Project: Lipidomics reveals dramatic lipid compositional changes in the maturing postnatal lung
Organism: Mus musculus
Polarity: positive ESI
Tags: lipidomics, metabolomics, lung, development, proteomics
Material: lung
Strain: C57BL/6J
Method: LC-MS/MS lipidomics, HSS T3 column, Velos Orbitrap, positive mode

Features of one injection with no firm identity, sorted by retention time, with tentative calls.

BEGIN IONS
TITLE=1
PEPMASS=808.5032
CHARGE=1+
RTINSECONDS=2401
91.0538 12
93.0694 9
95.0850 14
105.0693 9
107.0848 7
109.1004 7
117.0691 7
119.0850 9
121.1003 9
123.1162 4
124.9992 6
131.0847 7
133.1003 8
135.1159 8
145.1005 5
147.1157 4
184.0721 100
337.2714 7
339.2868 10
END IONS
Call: C44H75NO10P+; most likely C44H74NO10P as [M+H]+. No structure assigned. Likely class: Glycerophospholipids. (p = 0.93).
Peaks:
  339.2868: C21H39O3+
  337.2714: C21H37O3+
  184.0721: C5H15NO4P+
  147.1157: C11H15+
  145.1005: C11H13+
  135.1159: C10H15+
  133.1003: C10H13+
  131.0847: C10H11+
  124.9992: C2H6O4P+
  123.1162: C9H15+
  121.1003: C9H13+
  119.0850: C9H11+
  117.0691: C9H9+
  109.1004: C8H13+
  107.0848: C8H11+
  105.0693: C8H9+
  95.0850: C7H11+
  93.0694: C7H9+
  91.0538: C7H7+

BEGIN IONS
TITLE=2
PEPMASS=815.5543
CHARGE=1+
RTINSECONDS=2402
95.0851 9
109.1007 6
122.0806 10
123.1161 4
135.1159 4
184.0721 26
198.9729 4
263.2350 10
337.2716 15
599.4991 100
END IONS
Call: By mass alone: 122.0806 C4H12NO3+, 109.1007 C8H13+, 95.0851 C7H11+.

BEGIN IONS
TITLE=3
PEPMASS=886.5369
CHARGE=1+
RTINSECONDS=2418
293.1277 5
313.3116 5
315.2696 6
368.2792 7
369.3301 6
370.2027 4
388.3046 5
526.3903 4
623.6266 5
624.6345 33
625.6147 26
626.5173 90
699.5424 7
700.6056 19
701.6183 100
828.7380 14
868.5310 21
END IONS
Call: Ion formula probably C46H81NO13P+. This scan alone may not settle the call.

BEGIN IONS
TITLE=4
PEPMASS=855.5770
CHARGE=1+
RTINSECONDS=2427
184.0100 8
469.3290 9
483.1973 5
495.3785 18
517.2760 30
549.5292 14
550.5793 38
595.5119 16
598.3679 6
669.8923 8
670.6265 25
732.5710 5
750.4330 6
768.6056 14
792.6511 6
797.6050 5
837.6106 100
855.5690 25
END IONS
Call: Ion formula probably C46H84N2O10P+. This ion alone may not settle the call.

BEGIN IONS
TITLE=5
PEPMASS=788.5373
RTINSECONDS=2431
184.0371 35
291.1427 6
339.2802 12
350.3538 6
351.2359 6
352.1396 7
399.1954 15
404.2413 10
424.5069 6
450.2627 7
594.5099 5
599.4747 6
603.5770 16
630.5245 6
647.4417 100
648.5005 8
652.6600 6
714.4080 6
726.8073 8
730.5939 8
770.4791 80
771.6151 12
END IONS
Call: Ion formula probably C42H79NO10P+. Some main peaks are unassigned, so the spectrum may be mixed.

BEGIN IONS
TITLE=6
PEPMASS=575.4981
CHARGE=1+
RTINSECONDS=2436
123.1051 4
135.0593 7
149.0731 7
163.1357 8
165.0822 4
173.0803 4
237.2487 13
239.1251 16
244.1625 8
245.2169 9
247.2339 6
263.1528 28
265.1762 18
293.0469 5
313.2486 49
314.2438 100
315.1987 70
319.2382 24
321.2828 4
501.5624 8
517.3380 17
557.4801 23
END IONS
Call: Ion formula C37H67O4+; adduct and structure open. This scan alone may not settle the call. Some main peaks are unassigned, so the spectrum may be mixed.

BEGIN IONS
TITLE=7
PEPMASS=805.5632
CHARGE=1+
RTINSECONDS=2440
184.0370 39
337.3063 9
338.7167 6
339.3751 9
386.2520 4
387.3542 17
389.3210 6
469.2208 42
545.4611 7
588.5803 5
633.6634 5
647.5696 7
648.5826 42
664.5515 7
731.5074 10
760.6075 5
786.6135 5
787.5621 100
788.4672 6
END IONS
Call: Ion formula probably C42H82N2O10P+. This ion alone may not settle the call.

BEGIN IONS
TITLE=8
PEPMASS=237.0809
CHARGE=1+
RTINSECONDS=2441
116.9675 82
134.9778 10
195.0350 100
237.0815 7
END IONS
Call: Probably not a sample metabolite as such: calcium adduct ion, CaC8H21O3S+. (p = 0.93)
